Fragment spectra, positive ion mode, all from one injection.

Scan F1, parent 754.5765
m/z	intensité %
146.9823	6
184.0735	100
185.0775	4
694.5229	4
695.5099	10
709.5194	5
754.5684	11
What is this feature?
Tentative composition C43H81NO7P+. Elutes at 428 s.
Peak assignments: 709.5194: C41H74O7P+ (loss of C2H7N) | 754.5684: C43H81NO7P+ (precursor)

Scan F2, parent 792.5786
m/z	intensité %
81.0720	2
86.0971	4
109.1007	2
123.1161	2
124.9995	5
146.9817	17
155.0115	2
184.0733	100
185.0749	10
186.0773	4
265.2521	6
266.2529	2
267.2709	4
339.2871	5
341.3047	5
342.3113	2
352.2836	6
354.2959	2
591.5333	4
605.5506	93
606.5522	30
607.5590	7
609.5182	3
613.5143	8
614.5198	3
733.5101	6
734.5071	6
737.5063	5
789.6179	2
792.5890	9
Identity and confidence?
Likely the lipid PC 34:1;O2 (C42H82NO10P, [M+H]+). A better scan would help confirm this. Elutes at 496 s.
Peak assignments: 124.9995: C2H6O4P+ | 265.2521: C18H33O+ | 341.3047: C21H41O3+ | 352.2836: C21H38NO3+ | 591.5333: C38H71O4+ | 605.5506: C39H73O4+

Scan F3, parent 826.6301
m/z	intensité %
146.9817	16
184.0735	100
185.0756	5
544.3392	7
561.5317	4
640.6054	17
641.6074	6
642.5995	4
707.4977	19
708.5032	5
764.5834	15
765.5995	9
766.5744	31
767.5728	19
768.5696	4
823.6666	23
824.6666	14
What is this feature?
Ion C47H89NO8P+, likely [M+H]+ of C47H88NO8P; structure open. Elutes at 501 s.
Peak assignments: 544.3392: C28H51NO7P+ | 640.6054: C43H78NO2+ | 766.5744: C44H81NO7P+ (loss of C3H8O)

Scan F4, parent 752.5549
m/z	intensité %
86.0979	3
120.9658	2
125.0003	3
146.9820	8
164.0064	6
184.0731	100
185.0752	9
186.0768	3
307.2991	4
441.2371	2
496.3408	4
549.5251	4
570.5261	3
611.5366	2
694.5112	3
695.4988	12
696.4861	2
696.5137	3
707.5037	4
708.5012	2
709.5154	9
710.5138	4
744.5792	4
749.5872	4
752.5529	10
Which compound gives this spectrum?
Tentative composition C43H79NO7P+. Elutes at 550 s.
Peak assignments: 307.2991: C21H39O+ | 549.5251: C36H69O3+ | 695.4988: C40H72O7P+ (loss of C3H7N) | 709.5154: C41H74O7P+ (loss of C2H5N) | 752.5529: C43H79NO7P+ (precursor)

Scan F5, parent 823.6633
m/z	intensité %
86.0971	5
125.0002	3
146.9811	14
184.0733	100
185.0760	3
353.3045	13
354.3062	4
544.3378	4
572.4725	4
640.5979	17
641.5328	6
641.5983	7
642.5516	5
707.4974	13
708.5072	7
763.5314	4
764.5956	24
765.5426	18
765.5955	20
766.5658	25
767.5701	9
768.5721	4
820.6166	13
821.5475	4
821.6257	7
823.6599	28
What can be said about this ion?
Tentative composition C46H93N2NaO6P+. Elutes at 594 s.
Peak assignments: 86.0971: C5H12N+ | 641.5328: C35H75N2NaO4P+ | 764.5956: C43H84NNaO6P+ (loss of C3H9N) | 823.6599: C46H93N2NaO6P+ (precursor)

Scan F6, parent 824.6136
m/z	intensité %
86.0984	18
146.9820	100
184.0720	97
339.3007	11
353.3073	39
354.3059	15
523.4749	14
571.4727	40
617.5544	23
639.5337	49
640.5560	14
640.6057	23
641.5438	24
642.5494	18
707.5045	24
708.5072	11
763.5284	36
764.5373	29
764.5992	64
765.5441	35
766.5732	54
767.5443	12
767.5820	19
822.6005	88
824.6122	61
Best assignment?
Tentative composition C45H88NNaO8P+. This spectrum alone may not be enough to confirm it. Elutes at 617 s.
Peak assignments: 523.4749: C33H63O4+ | 640.6057: C43H78NO2+ | 765.5441: C42H79NaO8P+ (loss of C3H9N) | 824.6122: C45H88NNaO8P+ (precursor)

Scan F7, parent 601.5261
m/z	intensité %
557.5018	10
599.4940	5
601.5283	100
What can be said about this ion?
Likely inorganic or metal-containing ion. A better scan would help confirm this. Elutes at 630 s.

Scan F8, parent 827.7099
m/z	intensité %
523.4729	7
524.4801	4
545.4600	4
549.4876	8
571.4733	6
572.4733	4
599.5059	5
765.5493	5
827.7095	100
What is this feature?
Ion C53H95O6+, likely [M+H]+ of C53H94O6; structure open. Elutes at 659 s.
Peak assignments: 523.4729: C33H63O4+ | 549.4876: C35H65O4+ | 571.4733: C37H63O4+ | 599.5059: C39H67O4+ | 827.7095: C53H95O6+ (precursor)

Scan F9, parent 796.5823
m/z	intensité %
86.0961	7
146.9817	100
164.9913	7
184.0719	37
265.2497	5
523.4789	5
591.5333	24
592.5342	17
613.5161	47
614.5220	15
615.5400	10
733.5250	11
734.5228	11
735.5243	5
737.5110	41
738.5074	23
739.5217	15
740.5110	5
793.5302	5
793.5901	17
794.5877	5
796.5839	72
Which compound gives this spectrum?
Tentative composition C45H83NO8P+. Elutes at 669 s.

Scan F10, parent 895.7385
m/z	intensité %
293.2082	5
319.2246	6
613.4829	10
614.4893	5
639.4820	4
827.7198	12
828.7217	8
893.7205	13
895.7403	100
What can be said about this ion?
Composition C55H100NaO7+; not identified further. Elutes at 778 s.
Peak assignments: 293.2082: C16H30NaO3+ | 319.2246: C18H32NaO3+ | 895.7403: C55H100NaO7+ (precursor)

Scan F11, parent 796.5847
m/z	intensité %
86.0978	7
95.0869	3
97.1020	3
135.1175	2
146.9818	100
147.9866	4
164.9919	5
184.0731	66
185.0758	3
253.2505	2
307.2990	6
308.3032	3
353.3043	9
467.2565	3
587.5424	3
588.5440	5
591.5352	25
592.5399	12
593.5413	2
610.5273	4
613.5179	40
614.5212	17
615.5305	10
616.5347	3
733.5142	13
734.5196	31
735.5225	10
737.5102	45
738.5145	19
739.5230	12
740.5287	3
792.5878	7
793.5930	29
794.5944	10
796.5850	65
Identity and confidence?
Tentative composition C45H83NO8P+. Likely class: Glycerophospholipids. Elutes at 788 s.
Peak assignments: 307.2990: C21H39O+ | 353.3043: C22H41O3+ | 591.5352: C38H71O4+ | 613.5179: C40H69O4+ | 733.5142: C43H74O7P+ (loss of C2H9NO) | 737.5102: C42H74O8P+ (loss of C3H9N) | 739.5230: C42H76O8P+ (loss of C3H7N) | 796.5850: C45H83NO8P+ (precursor)

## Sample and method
Acquired on: maXis
Method: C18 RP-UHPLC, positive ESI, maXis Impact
Run type: blank
Data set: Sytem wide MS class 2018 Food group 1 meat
